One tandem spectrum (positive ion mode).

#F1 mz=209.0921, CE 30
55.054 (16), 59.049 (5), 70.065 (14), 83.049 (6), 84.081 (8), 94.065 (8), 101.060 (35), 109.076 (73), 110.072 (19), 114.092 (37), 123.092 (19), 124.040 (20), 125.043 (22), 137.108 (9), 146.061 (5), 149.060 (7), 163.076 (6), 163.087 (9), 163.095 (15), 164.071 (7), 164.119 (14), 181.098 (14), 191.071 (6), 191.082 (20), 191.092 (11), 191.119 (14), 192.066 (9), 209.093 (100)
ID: Mass differences fit H2O to 191.082, CO to 181.098, CH2O2 to 163.087, C3H2O3 to 123.092. Likely Kynurenine, Nc1ccccc1C(=O)CC(N)C(=O)O (C10H12N2O3, [M+H]+).
Candidates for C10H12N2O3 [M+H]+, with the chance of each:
  Kynurenine, Nc1ccccc1C(=O)CC(N)C(=O)O (0.72)
  not listed (0.28)

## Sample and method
Instrument: Thermo Orbitrap Exploris 480
Clinical group: ME/CFS patient
Extract: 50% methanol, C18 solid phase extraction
Material: feces
Run details: sample source: Fecal sample; chromatography: Reversed phase; CORTECS UPLC T3 (50 x 2.1mm, 1.6um); condition: MECFS
Title: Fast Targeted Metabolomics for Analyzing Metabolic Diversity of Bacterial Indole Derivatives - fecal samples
